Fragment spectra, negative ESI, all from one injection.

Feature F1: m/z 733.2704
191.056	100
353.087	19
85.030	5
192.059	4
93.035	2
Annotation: Formula candidates: C36H45O16- (score 0.89, explains 92%). If right, neutral C36H46O16, [M-H]-. Under C36H45O16-: peaks explained: 353.087 C16H17O9-, 191.056 C7H11O6-, 85.030 C4H5O2-. Collision energy 27.5.

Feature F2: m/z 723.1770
191.056	100	C7H11O6-
369.082	36
93.035	25	C6H5O-
173.045	19	C7H9O5-
133.029	16	C8H5O2-
123.045	12	C7H7O2-
351.072	11	C16H15O9-
353.087	10	C16H17O9-
177.019	10	C9H5O4-
85.029	7	C4H5O2-
195.030	7	C9H7O5-
87.009	6	C3H3O3-
192.059	5
370.085	4
111.045	4	C6H7O2-
215.056	4
67.019	3
135.045	2
105.034	2
Annotation: Tentatively O=C(C=Cc1ccc(OC(C(=O)OC2CC(O)(C(=O)O)CC(O)C2O)C(O)c2ccc(O)c(O)c2)c(O)c1)OC1CC(O)(C(=O)O)CC(O)C1O or a related isomer (C32H36O19, [M-H]-). Class: Organooxygen compounds. Collision energy 27.5.
Chance of each structure for C32H36O19 [M-H]-: O=C(C=Cc1ccc(OC(C(=O)OC2CC(O)(C(=O)O)CC(O)C2O)C(O)c2ccc(O)c(O)c2)c(O)c1)OC1CC(O)(C(=O)O)CC(O)C1O 24%; other 76%

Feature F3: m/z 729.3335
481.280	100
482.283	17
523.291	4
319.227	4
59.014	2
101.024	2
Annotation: Ion C35H53O16-, likely [M-H]- of C35H54O16; structure open. Collision energy 27.5.

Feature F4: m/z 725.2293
237.077	100	C12H13O5-
238.080	7
151.040	7	C8H7O3-
191.056	6	C7H11O6-
61.988	5
116.929	5
59.014	4
71.014	3
133.066	3
96.960	3
209.119	2
125.024	2
225.113	2
513.162	2
171.103	2
135.045	2
503.336	2
Annotation: Ion formula probably C33H41O18-. Collision energy 27.5.
Chance of each structure for C31H38O16 [M+CH3COO]-: COc1cc(C=CC(=O)OC2C(O)C(CO)OC2(CO)OC2OC(COC(=O)c3ccccc3)C(O)C(O)C2O)cc(OC)c1OC 7%; COc1cc(C=CC(=O)OC2C(O)C(CO)OC2(CO)OC2OC(CO)C(OC(=O)c3ccccc3)C(O)C2O)cc(OC)c1OC 6%; other 87%

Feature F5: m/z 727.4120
397.135	100	C15H25O12-
269.248	66	C17H33O2-
415.145	28	C15H27O13-
59.014	28	C2H3O2-
89.024	23	C3H5O3-
71.014	21	C3H3O2-
101.024	18	C4H5O3-
235.082	9	C9H15O7-
270.252	8
113.024	8	C5H5O3-
398.138	8
125.024	7	C6H5O3-
85.030	6	C4H5O2-
61.988	5
119.035	5	C4H7O4-
667.391	5	C32H59O14- loss of C2H4O2
97.029	5	C5H5O2-
87.009	5	C3H3O3-
179.056	5	C6H11O6-
73.030	4	C3H5O2-
305.087	4
161.045	3
287.078	3
143.034	3
83.014	2
253.093	2
72.993	2
416.149	2
Annotation: Ion formula probably C34H63O16-. Collision energy 27.5.

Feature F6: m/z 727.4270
171.103	100	C9H15O3-
277.217	49	C18H29O2-
59.014	13	C2H3O2-
172.106	5
253.093	4	C9H17O8-
278.220	4
407.192	3
Annotation: Ion C38H63O13-, likely [M-H]- of C38H64O13; structure open. Collision energy 27.5.

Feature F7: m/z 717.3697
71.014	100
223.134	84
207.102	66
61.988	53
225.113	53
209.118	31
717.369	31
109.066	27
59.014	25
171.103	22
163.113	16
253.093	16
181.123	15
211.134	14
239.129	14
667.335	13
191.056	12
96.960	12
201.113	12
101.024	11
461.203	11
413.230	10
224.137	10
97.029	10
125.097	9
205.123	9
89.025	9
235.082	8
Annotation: By mass alone: 171.103 C9H15O3-, 125.097 C8H13O-, 109.066 C7H9O-, 101.024 C4H5O3-, 97.029 C5H5O2-, 89.025 C3H5O3-, 71.014 C3H3O2-, 59.014 C2H3O2-. Collision energy 27.5.

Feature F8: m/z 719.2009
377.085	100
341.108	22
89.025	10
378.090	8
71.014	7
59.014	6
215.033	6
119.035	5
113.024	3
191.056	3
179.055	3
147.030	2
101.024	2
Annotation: By mass alone: 89.025 C3H5O3-, 71.014 C3H3O2-, 59.014 C2H3O2-. Collision energy 27.5.

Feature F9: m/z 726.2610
135.045	100	C8H7O2-
179.035	61	C9H7O4-
161.024	53	C9H5O3-
663.265	50
413.109	37	C18H21O11-
61.988	34
383.098	22	C17H19O10-
353.088	22	C16H17O9-
473.130	20	C20H25O13-
133.029	17	C8H5O2-
96.960	16
71.014	16	C3H3O2-
177.019	15	C9H5O4-
191.056	14	C7H11O6-
664.269	10
526.108	10
59.014	10	C2H3O2-
209.118	10	C12H17O3-
311.078	9	C14H15O8-
134.038	9
251.056	9
301.036	7	C15H9O7-
171.103	7	C9H15O3-
201.113	6	C10H17O4-
302.039	6
89.024	6	C3H5O3-
688.160	6
136.049	5
Annotation: Ion formula probably C33H44NO17-. Collision energy 27.5.

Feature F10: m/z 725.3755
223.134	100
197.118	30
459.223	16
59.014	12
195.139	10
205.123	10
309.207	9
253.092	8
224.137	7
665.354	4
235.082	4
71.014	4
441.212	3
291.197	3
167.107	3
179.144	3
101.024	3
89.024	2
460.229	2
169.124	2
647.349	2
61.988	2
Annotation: By mass alone: 59.014 C2H3O2-. Collision energy 27.5.

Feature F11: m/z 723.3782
209.118	100	C12H17O3-
201.113	23	C10H17O4-
227.129	14	C12H19O4-
501.322	12
253.093	8	C9H17O8-
59.014	8	C2H3O2-
210.122	7
171.102	6	C9H15O3-
96.960	6
71.014	5	C3H3O2-
445.208	5	C21H33O10-
191.056	5	C7H11O6-
163.113	4	C11H15O-
161.025	3
225.113	3
83.050	3
61.988	3
502.325	3
101.024	3
235.082	3
135.045	2
89.025	2
Annotation: Ion formula probably C34H59O16-. Collision energy 27.5.

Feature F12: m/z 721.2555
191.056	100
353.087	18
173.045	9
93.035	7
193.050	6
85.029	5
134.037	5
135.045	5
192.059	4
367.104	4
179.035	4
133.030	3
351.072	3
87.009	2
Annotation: By mass alone: 93.035 C6H5O-, 85.029 C4H5O2-. Collision energy 27.5.

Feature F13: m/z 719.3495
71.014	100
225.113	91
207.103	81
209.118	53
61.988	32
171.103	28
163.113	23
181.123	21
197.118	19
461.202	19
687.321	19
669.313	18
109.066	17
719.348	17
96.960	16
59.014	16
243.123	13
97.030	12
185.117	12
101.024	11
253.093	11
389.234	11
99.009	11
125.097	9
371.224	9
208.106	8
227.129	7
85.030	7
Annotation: By mass alone: 171.103 C9H15O3-, 163.113 C11H15O-, 109.066 C7H9O-, 101.024 C4H5O3-, 99.009 C4H3O3-, 97.030 C5H5O2-, 85.030 C4H5O2-, 71.014 C3H3O2-, 59.014 C2H3O2-. Collision energy 27.5.

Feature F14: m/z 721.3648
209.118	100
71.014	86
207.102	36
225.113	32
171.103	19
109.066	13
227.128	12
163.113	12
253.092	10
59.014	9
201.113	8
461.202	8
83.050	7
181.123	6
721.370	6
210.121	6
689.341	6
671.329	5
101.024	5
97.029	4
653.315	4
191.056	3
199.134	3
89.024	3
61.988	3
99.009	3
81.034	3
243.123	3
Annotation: By mass alone: 171.103 C9H15O3-, 163.113 C11H15O-, 109.066 C7H9O-, 83.050 C5H7O-, 71.014 C3H3O2-, 59.014 C2H3O2-. Collision energy 27.5.

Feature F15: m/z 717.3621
519.332	100	C30H47O7-
717.362	98	C36H58ClO12- precursor
239.067	17
96.960	16
135.045	16	C8H7O2-
520.335	16
495.259	10
191.056	9	C7H11O6-
179.035	9	C9H7O4-
681.373	9
161.025	8	C9H5O3-
197.022	7	C6H10ClO5-
681.275	7
231.069	7
59.014	6	C2H3O2-
365.179	6
399.183	5
407.292	5
71.014	4	C3H3O2-
73.029	4	C3H5O2-
447.093	4
133.029	3
93.035	3
439.322	3
137.024	3
389.284	3
423.290	2
79.957	2
Annotation: Ion formula probably C36H58ClO12-. Collision energy 27.5.

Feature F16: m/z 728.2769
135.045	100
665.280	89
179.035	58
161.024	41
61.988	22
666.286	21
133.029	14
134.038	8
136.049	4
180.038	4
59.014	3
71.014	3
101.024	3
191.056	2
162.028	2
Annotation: Unknown. Collision energy 27.5.

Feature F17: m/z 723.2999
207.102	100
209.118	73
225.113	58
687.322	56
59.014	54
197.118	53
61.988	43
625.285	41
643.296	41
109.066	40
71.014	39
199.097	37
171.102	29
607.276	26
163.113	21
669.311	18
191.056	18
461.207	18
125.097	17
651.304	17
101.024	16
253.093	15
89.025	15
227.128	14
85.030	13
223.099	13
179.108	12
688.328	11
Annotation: By mass alone: 163.113 C11H15O-, 125.097 C8H13O-, 109.066 C7H9O-, 101.024 C4H5O3-, 89.025 C3H5O3-, 85.030 C4H5O2-, 71.014 C3H3O2-, 59.014 C2H3O2-. Possible markers: 89.025 (lactate). Collision energy 27.5.

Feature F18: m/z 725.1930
191.056	100	C7H11O6-
371.098	73
173.045	59	C7H9O5-
135.045	36	C8H7O2-
93.035	20	C6H5O-
353.087	12
192.059	7
372.101	7
85.029	6	C4H5O2-
179.035	5	C9H7O4-
111.045	4
137.024	4
67.019	3
133.030	3
71.014	3
151.026	3
109.030	2
174.049	2
87.009	2
59.014	2
127.040	2
155.035	2
161.024	2
Annotation: Ion formula probably C32H37O19-. Collision energy 27.5.

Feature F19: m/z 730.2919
135.045	100	C8H7O2-
667.297	100
134.037	75	C8H6O2-•
193.050	66	C10H9O4-
179.035	66	C9H7O4-
161.024	51	C9H5O3-
61.988	36
695.291	23
668.299	21
133.030	15	C8H5O2-
694.277	9
175.040	8	C10H7O3-
160.016	7
194.054	7
693.277	6
117.034	6	C8H5O-
191.056	6	C7H11O6-
149.060	6	C9H9O2-
136.049	5
71.014	5	C3H3O2-
101.024	4	C4H5O3-
88.988	4
96.960	4
167.036	3
153.019	3
59.014	3
93.035	3
132.022	3
Annotation: Ion formula probably C38H44N5O8S-. Collision energy 27.5.

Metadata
Organism listed for the study: Coffea arabica
Instrument: Q Exactive
Study: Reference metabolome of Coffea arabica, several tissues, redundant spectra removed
